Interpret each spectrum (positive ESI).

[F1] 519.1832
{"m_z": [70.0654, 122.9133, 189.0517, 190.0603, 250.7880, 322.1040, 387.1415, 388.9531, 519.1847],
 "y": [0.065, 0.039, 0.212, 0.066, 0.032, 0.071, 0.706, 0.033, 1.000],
 "ion": ["", "", "C9H10NaO3+", "", "", "C16H18O7+•", "C19H24NaO7+ (loss of C5H8O4)", "", "C24H32NaO11+ (precursor)"]}
Best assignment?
Ion formula probably C24H32NaO11+. Eluted at 2.7 min.

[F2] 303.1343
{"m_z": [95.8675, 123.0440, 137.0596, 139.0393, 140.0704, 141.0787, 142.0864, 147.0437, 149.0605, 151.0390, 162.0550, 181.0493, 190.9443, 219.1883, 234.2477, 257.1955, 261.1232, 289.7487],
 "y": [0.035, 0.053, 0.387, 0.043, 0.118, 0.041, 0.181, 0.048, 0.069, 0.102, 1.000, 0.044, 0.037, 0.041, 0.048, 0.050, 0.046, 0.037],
 "ion": ["", "C7H7O2+ (loss of C9H12N2O2)", "C8H9O2+ (loss of C8H10N2O2)", "C7H7O3+ (loss of C9H12N2O)", "C7H10NO2+ (loss of C9H9NO2)", "", "C7H12NO2+ (loss of C9H7NO2)", "C9H7O2+ (loss of C7H12N2O2)", "C9H9O2+ (loss of C7H10N2O2)", "C8H7O3+ (loss of C8H12N2O)", "C9H8NO2+ (loss of C7H11NO2)", "C9H9O4+ (loss of C7H10N2)", "", "", "", "", "C14H17N2O3+ (loss of C2H2O)", ""]}
Annotation?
C16H19N2O4+; most likely C16H18N2O4 as [M+H]+. No structure assigned. Eluted at 2.7 min.

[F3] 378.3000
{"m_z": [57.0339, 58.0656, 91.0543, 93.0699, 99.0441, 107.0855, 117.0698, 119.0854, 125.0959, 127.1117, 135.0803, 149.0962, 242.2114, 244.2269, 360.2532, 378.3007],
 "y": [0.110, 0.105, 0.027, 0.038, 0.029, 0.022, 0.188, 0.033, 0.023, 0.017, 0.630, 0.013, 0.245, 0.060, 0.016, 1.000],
 "ion": ["C3H5O+", "C3H8N+", "C7H7+", "C7H9+", "C5H7O2+", "", "C9H9+", "C9H11+", "", "", "C9H11O+", "", "C14H28NO2+ (loss of C9H12O)", "C14H30NO2+ (loss of C9H10O)", "", "C23H40NO3+ (precursor)"]}
Annotation?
C23H40NO3+; most likely C23H40NO3 as [M]+. No structure assigned. Eluted at 4.1 min.

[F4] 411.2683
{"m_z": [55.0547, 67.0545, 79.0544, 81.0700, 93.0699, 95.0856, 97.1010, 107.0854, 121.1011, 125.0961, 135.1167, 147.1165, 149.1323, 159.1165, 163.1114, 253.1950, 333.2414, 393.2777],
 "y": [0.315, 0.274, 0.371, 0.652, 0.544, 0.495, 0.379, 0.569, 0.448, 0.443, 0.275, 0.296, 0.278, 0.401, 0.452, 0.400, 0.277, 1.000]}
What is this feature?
Fragments with one fitting formula: 163.1114 C11H15O+, 159.1165 C12H15+, 149.1323 C11H17+, 147.1165 C11H15+, 135.1167 C10H15+, 125.0961 C8H13O+, 107.0854 C8H11+, 97.1010 C7H13+, 95.0856 C7H11+, 93.0699 C7H9+, 81.0700 C6H9+, 79.0544 C6H7+, 67.0545 C5H7+, 55.0547 C4H7+. Eluted at 5.1 min.

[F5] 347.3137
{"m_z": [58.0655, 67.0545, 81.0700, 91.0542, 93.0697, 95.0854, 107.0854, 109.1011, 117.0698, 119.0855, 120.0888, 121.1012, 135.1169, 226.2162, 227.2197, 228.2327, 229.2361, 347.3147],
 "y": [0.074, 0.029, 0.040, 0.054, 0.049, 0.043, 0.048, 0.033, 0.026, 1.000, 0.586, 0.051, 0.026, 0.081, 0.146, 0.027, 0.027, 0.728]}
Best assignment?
Ion formula probably C23H40NO+. What was isolated is the M+1 isotope of that ion. Eluted at 5.2 min.

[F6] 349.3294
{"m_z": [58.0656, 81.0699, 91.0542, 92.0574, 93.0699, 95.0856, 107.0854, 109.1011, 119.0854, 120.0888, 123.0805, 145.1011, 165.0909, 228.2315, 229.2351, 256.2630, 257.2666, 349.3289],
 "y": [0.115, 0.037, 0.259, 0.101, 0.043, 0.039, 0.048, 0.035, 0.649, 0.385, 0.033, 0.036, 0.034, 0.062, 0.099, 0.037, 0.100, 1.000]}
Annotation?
C23H42NO+; most likely C23H42NO as [M]+. No structure assigned. Likely class: Benzene and substituted derivatives. What was isolated is the M+1 isotope of that ion. Eluted at 5.2 min.

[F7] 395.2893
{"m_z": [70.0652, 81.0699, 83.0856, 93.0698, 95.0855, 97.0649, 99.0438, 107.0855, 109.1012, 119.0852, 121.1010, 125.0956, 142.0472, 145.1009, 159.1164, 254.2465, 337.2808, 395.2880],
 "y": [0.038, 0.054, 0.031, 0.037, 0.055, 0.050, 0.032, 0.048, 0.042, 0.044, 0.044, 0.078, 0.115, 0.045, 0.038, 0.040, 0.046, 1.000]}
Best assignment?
Fragments with one fitting formula: 159.1164 C12H15+, 145.1009 C11H13+, 125.0956 C8H13O+, 119.0852 C9H11+, 109.1012 C8H13+, 107.0855 C8H11+, 99.0438 C5H7O2+, 97.0649 C6H9O+, 95.0855 C7H11+, 93.0698 C7H9+, 83.0856 C6H11+, 81.0699 C6H9+, 70.0652 C4H8N+. Commonly read as 70.0652 (proline immonium), though other structures fit. Eluted at 5.5 min.

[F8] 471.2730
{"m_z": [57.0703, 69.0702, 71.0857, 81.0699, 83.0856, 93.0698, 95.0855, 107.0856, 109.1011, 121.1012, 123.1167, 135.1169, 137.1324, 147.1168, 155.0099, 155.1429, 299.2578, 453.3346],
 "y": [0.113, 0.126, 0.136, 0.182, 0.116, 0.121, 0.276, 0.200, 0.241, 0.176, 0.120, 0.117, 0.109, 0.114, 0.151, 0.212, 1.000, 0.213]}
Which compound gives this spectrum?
Fragments with one fitting formula: 155.1429 C10H19O+, 147.1168 C11H15+, 137.1324 C10H17+, 135.1169 C10H15+, 123.1167 C9H15+, 109.1011 C8H13+, 107.0856 C8H11+, 95.0855 C7H11+, 93.0698 C7H9+, 83.0856 C6H11+, 81.0699 C6H9+, 71.0857 C5H11+, 69.0702 C5H9+, 57.0703 C4H9+. Formula candidates: C28H39O6+ (90% of fragment height). Eluted at 5.9 min.

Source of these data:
Source given for the study: environmental samples
Acquired on: Q Exactive
Preparation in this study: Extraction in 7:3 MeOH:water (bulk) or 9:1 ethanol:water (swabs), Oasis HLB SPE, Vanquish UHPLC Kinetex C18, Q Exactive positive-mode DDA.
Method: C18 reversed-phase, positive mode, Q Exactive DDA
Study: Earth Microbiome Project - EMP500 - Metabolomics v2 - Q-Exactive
